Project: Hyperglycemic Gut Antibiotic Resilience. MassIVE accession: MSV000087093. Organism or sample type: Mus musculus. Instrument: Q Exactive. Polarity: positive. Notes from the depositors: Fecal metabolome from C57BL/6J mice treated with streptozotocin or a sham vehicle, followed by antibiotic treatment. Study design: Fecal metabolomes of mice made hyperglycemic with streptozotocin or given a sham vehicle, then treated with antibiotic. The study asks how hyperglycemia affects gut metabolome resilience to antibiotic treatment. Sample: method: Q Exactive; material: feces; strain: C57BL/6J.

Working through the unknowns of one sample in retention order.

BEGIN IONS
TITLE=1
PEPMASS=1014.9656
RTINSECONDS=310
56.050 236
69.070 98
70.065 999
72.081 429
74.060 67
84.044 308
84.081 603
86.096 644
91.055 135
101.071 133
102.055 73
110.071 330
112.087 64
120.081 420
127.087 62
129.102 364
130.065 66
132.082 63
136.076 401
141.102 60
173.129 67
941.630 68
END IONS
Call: Small ions: 173.129 C8H17N2O2+, 136.076 C8H10NO+, 130.065 C9H8N+, 129.102 C6H13N2O+, 127.087 C6H11N2O+, 120.081 C8H10N+, 112.087 C5H10N3+, 110.071 C5H8N3+, 102.055 C4H8NO2+, 101.071 C4H9N2O+, 91.055 C7H7+, 86.096 C5H12N+, 84.081 C5H10N+, 84.044 C4H6NO+, 74.060 C3H8NO+, 72.081 C4H10N+, 70.065 C4H8N+, 69.070 C5H9+, 56.050 C3H6N+. No confident formula. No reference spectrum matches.

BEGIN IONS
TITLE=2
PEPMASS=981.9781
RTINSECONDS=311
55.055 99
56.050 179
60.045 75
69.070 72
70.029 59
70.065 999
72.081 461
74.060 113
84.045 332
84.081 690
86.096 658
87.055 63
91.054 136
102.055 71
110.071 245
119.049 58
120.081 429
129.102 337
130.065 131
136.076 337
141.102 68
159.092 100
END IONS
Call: Small ions: 159.092 C10H11N2+, 141.102 C7H13N2O+, 136.076 C8H10NO+, 130.065 C9H8N+, 129.102 C6H13N2O+, 120.081 C8H10N+, 110.071 C5H8N3+, 102.055 C4H8NO2+, 91.054 C7H7+, 87.055 C3H7N2O+, 86.096 C5H12N+, 84.081 C5H10N+, 84.045 C4H6NO+, 74.060 C3H8NO+, 72.081 C4H10N+, 70.065 C4H8N+, 70.029 C3H4NO+, 69.070 C5H9+, 60.045 C2H6NO+, 56.050 C3H6N+, 55.055 C4H7+. No confident formula. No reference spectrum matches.

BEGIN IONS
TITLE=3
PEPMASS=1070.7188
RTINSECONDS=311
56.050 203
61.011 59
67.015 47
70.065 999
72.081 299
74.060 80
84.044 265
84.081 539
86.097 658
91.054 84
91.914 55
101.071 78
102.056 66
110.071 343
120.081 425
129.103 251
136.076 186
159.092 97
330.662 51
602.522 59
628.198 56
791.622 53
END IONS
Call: Small ions: 159.092 C10H11N2+, 136.076 C8H10NO+, 129.103 C6H13N2O+, 120.081 C8H10N+, 110.071 C5H8N3+, 102.056 C4H8NO2+, 101.071 C4H9N2O+, 91.054 C7H7+, 86.097 C5H12N+, 84.081 C5H10N+, 84.044 C4H6NO+, 74.060 C3H8NO+, 72.081 C4H10N+, 70.065 C4H8N+, 56.050 C3H6N+. No confident formula. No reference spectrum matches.

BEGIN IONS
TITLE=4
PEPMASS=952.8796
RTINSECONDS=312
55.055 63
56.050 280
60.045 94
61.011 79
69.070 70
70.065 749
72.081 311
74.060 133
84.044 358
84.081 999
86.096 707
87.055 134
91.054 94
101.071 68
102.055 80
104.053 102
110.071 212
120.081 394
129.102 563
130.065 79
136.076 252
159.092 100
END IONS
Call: Small ions: 159.092 C10H11N2+, 136.076 C8H10NO+, 130.065 C9H8N+, 129.102 C6H13N2O+, 120.081 C8H10N+, 110.071 C5H8N3+, 102.055 C4H8NO2+, 101.071 C4H9N2O+, 91.054 C7H7+, 87.055 C3H7N2O+, 86.096 C5H12N+, 84.081 C5H10N+, 84.044 C4H6NO+, 74.060 C3H8NO+, 72.081 C4H10N+, 70.065 C4H8N+, 69.070 C5H9+, 60.045 C2H6NO+, 56.050 C3H6N+, 55.055 C4H7+. No confident formula. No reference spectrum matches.

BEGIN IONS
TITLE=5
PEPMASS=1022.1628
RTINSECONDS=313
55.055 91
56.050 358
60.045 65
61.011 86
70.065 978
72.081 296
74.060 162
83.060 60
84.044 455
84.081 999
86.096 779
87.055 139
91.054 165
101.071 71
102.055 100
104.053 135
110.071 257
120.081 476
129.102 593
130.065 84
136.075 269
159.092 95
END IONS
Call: Small ions: 159.092 C10H11N2+, 130.065 C9H8N+, 129.102 C6H13N2O+, 120.081 C8H10N+, 110.071 C5H8N3+, 102.055 C4H8NO2+, 101.071 C4H9N2O+, 91.054 C7H7+, 87.055 C3H7N2O+, 86.096 C5H12N+, 84.081 C5H10N+, 84.044 C4H6NO+, 83.060 C4H7N2+, 74.060 C3H8NO+, 72.081 C4H10N+, 70.065 C4H8N+, 60.045 C2H6NO+, 56.050 C3H6N+, 55.055 C4H7+. No confident formula. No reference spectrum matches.

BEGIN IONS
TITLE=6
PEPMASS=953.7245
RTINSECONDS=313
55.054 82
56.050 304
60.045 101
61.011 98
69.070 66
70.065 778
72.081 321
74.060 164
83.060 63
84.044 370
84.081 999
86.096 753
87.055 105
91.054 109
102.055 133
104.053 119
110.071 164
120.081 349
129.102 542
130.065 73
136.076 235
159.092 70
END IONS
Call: Small ions: 159.092 C10H11N2+, 136.076 C8H10NO+, 130.065 C9H8N+, 129.102 C6H13N2O+, 120.081 C8H10N+, 110.071 C5H8N3+, 102.055 C4H8NO2+, 91.054 C7H7+, 87.055 C3H7N2O+, 86.096 C5H12N+, 84.081 C5H10N+, 84.044 C4H6NO+, 83.060 C4H7N2+, 74.060 C3H8NO+, 72.081 C4H10N+, 70.065 C4H8N+, 69.070 C5H9+, 60.045 C2H6NO+, 56.050 C3H6N+, 55.054 C4H7+. No confident formula. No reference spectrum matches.

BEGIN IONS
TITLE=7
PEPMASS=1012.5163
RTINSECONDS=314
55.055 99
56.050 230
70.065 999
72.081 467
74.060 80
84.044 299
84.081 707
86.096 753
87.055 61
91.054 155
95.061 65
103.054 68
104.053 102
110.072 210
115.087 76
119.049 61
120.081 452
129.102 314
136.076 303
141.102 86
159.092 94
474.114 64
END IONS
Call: Small ions: 159.092 C10H11N2+, 141.102 C7H13N2O+, 136.076 C8H10NO+, 129.102 C6H13N2O+, 120.081 C8H10N+, 115.087 C5H11N2O+, 110.072 C5H8N3+, 103.054 C8H7+, 95.061 C5H7N2+, 91.054 C7H7+, 87.055 C3H7N2O+, 86.096 C5H12N+, 84.081 C5H10N+, 84.044 C4H6NO+, 74.060 C3H8NO+, 72.081 C4H10N+, 70.065 C4H8N+, 56.050 C3H6N+, 55.055 C4H7+. No confident formula. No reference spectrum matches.

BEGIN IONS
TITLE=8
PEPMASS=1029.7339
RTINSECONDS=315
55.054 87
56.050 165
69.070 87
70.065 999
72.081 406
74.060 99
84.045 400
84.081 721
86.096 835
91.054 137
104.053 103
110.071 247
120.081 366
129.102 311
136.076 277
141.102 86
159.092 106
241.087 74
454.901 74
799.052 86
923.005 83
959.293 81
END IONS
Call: Small ions: 159.092 C10H11N2+, 141.102 C7H13N2O+, 136.076 C8H10NO+, 120.081 C8H10N+, 110.071 C5H8N3+, 91.054 C7H7+, 86.096 C5H12N+, 84.081 C5H10N+, 84.045 C4H6NO+, 74.060 C3H8NO+, 72.081 C4H10N+, 70.065 C4H8N+, 69.070 C5H9+, 56.050 C3H6N+, 55.054 C4H7+. No confident formula. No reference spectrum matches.

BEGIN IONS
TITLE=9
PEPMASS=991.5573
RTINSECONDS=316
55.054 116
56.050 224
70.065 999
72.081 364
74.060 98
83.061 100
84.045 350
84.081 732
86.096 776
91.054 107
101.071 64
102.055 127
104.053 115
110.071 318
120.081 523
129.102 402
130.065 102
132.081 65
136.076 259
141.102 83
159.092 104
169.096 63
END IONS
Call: Small ions: 159.092 C10H11N2+, 141.102 C7H13N2O+, 136.076 C8H10NO+, 132.081 C9H10N+, 130.065 C9H8N+, 129.102 C6H13N2O+, 120.081 C8H10N+, 110.071 C5H8N3+, 102.055 C4H8NO2+, 101.071 C4H9N2O+, 91.054 C7H7+, 86.096 C5H12N+, 84.081 C5H10N+, 84.045 C4H6NO+, 83.061 C4H7N2+, 74.060 C3H8NO+, 72.081 C4H10N+, 70.065 C4H8N+, 56.050 C3H6N+, 55.054 C4H7+. No confident formula. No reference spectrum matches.

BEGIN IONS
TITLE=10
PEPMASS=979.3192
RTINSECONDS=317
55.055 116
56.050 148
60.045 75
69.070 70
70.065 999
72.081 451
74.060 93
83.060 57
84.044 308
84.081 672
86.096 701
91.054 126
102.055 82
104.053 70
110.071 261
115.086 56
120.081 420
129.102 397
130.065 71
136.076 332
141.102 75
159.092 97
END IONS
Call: Small ions: 159.092 C10H11N2+, 141.102 C7H13N2O+, 136.076 C8H10NO+, 130.065 C9H8N+, 129.102 C6H13N2O+, 120.081 C8H10N+, 115.086 C5H11N2O+, 110.071 C5H8N3+, 102.055 C4H8NO2+, 91.054 C7H7+, 86.096 C5H12N+, 84.081 C5H10N+, 84.044 C4H6NO+, 83.060 C4H7N2+, 74.060 C3H8NO+, 72.081 C4H10N+, 70.065 C4H8N+, 69.070 C5H9+, 60.045 C2H6NO+, 56.050 C3H6N+, 55.055 C4H7+. No confident formula. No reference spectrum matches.

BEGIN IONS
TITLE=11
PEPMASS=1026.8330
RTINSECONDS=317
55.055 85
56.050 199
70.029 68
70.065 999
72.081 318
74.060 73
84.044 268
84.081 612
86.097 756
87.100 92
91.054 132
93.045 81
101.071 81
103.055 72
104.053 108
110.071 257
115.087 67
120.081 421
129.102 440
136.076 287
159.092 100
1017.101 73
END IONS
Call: Small ions: 159.092 C10H11N2+, 136.076 C8H10NO+, 129.102 C6H13N2O+, 120.081 C8H10N+, 115.087 C5H11N2O+, 110.071 C5H8N3+, 103.055 C8H7+, 101.071 C4H9N2O+, 93.045 C5H5N2+, 91.054 C7H7+, 86.097 C5H12N+, 84.081 C5H10N+, 84.044 C4H6NO+, 74.060 C3H8NO+, 72.081 C4H10N+, 70.065 C4H8N+, 70.029 C3H4NO+, 56.050 C3H6N+, 55.055 C4H7+. No confident formula. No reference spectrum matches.

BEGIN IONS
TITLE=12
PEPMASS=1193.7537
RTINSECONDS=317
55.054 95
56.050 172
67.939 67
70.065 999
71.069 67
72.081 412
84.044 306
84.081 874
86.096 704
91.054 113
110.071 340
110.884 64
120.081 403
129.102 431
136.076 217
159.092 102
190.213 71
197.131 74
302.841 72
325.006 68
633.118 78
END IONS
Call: Small ions: 159.092 C10H11N2+, 136.076 C8H10NO+, 129.102 C6H13N2O+, 120.081 C8H10N+, 110.071 C5H8N3+, 91.054 C7H7+, 86.096 C5H12N+, 84.081 C5H10N+, 84.044 C4H6NO+, 72.081 C4H10N+, 70.065 C4H8N+, 56.050 C3H6N+, 55.054 C4H7+. No confident formula. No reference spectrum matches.

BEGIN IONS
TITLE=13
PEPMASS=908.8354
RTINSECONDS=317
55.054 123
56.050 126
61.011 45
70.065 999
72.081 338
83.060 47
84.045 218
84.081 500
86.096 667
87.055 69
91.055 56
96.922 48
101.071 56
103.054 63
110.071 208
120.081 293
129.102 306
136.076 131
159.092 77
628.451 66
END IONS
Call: Small ions: 159.092 C10H11N2+, 136.076 C8H10NO+, 120.081 C8H10N+, 110.071 C5H8N3+, 103.054 C8H7+, 101.071 C4H9N2O+, 91.055 C7H7+, 87.055 C3H7N2O+, 86.096 C5H12N+, 84.081 C5H10N+, 84.045 C4H6NO+, 72.081 C4H10N+, 70.065 C4H8N+, 56.050 C3H6N+, 55.054 C4H7+. No confident formula. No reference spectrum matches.

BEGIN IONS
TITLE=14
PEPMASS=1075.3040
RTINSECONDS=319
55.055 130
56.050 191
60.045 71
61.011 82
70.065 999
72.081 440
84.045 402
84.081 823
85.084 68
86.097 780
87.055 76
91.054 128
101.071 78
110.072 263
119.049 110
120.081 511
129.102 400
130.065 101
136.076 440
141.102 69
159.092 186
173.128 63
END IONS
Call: Small ions: 173.128 C8H17N2O2+, 159.092 C10H11N2+, 141.102 C7H13N2O+, 136.076 C8H10NO+, 130.065 C9H8N+, 129.102 C6H13N2O+, 120.081 C8H10N+, 110.072 C5H8N3+, 101.071 C4H9N2O+, 91.054 C7H7+, 87.055 C3H7N2O+, 86.097 C5H12N+, 84.081 C5H10N+, 84.045 C4H6NO+, 72.081 C4H10N+, 70.065 C4H8N+, 60.045 C2H6NO+, 56.050 C3H6N+, 55.055 C4H7+. No confident formula. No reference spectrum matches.

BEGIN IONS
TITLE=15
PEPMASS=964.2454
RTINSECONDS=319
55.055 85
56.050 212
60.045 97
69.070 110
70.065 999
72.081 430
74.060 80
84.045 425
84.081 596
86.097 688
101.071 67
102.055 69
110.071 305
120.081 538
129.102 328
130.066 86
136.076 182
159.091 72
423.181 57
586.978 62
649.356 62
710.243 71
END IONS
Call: Small ions: 159.091 C10H11N2+, 136.076 C8H10NO+, 129.102 C6H13N2O+, 120.081 C8H10N+, 110.071 C5H8N3+, 102.055 C4H8NO2+, 101.071 C4H9N2O+, 86.097 C5H12N+, 84.081 C5H10N+, 84.045 C4H6NO+, 74.060 C3H8NO+, 72.081 C4H10N+, 70.065 C4H8N+, 69.070 C5H9+, 60.045 C2H6NO+, 56.050 C3H6N+, 55.055 C4H7+. No confident formula. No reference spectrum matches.

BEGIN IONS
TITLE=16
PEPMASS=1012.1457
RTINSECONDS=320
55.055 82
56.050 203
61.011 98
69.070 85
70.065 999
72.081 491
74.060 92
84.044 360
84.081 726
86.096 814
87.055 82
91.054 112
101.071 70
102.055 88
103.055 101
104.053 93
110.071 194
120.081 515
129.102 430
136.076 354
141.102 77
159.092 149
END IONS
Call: Small ions: 159.092 C10H11N2+, 141.102 C7H13N2O+, 136.076 C8H10NO+, 129.102 C6H13N2O+, 120.081 C8H10N+, 110.071 C5H8N3+, 103.055 C8H7+, 102.055 C4H8NO2+, 101.071 C4H9N2O+, 91.054 C7H7+, 87.055 C3H7N2O+, 86.096 C5H12N+, 84.081 C5H10N+, 84.044 C4H6NO+, 74.060 C3H8NO+, 72.081 C4H10N+, 70.065 C4H8N+, 69.070 C5H9+, 56.050 C3H6N+, 55.055 C4H7+. No confident formula. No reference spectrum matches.

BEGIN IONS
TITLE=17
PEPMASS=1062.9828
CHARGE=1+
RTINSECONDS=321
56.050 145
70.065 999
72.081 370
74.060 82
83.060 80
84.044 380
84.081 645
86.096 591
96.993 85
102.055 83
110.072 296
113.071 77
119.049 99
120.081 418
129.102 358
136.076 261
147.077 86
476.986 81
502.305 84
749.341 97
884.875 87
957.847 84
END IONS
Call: Small ions: 147.077 C5H11N2O3+, 136.076 C8H10NO+, 129.102 C6H13N2O+, 120.081 C8H10N+, 113.071 C5H9N2O+, 110.072 C5H8N3+, 102.055 C4H8NO2+, 86.096 C5H12N+, 84.081 C5H10N+, 84.044 C4H6NO+, 83.060 C4H7N2+, 74.060 C3H8NO+, 72.081 C4H10N+, 70.065 C4H8N+, 56.050 C3H6N+. No confident formula. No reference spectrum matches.

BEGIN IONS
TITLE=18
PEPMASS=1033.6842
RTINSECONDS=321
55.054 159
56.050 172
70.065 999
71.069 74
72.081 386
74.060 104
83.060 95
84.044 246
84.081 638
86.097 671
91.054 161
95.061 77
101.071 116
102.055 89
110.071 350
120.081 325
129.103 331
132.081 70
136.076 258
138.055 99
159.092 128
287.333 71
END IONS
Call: Small ions: 159.092 C10H11N2+, 138.055 C7H8NO2+, 136.076 C8H10NO+, 132.081 C9H10N+, 129.103 C6H13N2O+, 120.081 C8H10N+, 110.071 C5H8N3+, 102.055 C4H8NO2+, 101.071 C4H9N2O+, 95.061 C5H7N2+, 91.054 C7H7+, 86.097 C5H12N+, 84.081 C5H10N+, 84.044 C4H6NO+, 83.060 C4H7N2+, 74.060 C3H8NO+, 72.081 C4H10N+, 70.065 C4H8N+, 56.050 C3H6N+, 55.054 C4H7+. No confident formula. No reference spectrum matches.

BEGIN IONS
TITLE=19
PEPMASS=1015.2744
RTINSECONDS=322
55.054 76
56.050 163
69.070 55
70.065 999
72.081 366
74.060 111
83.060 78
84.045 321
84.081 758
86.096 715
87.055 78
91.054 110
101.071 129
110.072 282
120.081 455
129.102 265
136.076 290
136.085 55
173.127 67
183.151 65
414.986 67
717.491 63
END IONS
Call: Small ions: 136.076 C8H10NO+, 129.102 C6H13N2O+, 120.081 C8H10N+, 110.072 C5H8N3+, 101.071 C4H9N2O+, 91.054 C7H7+, 87.055 C3H7N2O+, 86.096 C5H12N+, 84.081 C5H10N+, 84.045 C4H6NO+, 83.060 C4H7N2+, 74.060 C3H8NO+, 72.081 C4H10N+, 70.065 C4H8N+, 69.070 C5H9+, 56.050 C3H6N+, 55.054 C4H7+. No confident formula. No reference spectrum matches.

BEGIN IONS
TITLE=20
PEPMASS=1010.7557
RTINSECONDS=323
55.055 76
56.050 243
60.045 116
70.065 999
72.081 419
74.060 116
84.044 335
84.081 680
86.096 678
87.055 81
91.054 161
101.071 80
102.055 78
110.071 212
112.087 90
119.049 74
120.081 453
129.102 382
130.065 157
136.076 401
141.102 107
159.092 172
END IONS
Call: Small ions: 159.092 C10H11N2+, 141.102 C7H13N2O+, 136.076 C8H10NO+, 130.065 C9H8N+, 129.102 C6H13N2O+, 120.081 C8H10N+, 112.087 C5H10N3+, 110.071 C5H8N3+, 102.055 C4H8NO2+, 101.071 C4H9N2O+, 91.054 C7H7+, 87.055 C3H7N2O+, 86.096 C5H12N+, 84.081 C5H10N+, 84.044 C4H6NO+, 74.060 C3H8NO+, 72.081 C4H10N+, 70.065 C4H8N+, 60.045 C2H6NO+, 56.050 C3H6N+, 55.055 C4H7+. No confident formula. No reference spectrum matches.

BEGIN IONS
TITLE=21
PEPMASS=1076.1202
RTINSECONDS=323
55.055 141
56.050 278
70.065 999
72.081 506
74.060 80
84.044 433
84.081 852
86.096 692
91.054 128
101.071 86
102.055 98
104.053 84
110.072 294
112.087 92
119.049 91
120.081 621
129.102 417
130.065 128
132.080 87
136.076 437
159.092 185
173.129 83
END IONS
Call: Small ions: 173.129 C8H17N2O2+, 159.092 C10H11N2+, 136.076 C8H10NO+, 132.080 C9H10N+, 130.065 C9H8N+, 129.102 C6H13N2O+, 120.081 C8H10N+, 112.087 C5H10N3+, 110.072 C5H8N3+, 102.055 C4H8NO2+, 101.071 C4H9N2O+, 91.054 C7H7+, 86.096 C5H12N+, 84.081 C5H10N+, 84.044 C4H6NO+, 74.060 C3H8NO+, 72.081 C4H10N+, 70.065 C4H8N+, 56.050 C3H6N+, 55.055 C4H7+. No confident formula. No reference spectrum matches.

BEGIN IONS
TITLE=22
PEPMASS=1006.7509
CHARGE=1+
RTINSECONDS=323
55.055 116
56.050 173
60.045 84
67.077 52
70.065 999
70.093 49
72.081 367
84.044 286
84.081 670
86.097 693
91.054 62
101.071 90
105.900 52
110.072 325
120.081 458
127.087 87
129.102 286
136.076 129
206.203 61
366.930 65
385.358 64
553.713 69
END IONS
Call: Small ions: 136.076 C8H10NO+, 129.102 C6H13N2O+, 127.087 C6H11N2O+, 120.081 C8H10N+, 110.072 C5H8N3+, 101.071 C4H9N2O+, 91.054 C7H7+, 86.097 C5H12N+, 84.081 C5H10N+, 84.044 C4H6NO+, 72.081 C4H10N+, 70.065 C4H8N+, 60.045 C2H6NO+, 56.050 C3H6N+, 55.055 C4H7+. No confident formula. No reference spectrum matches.
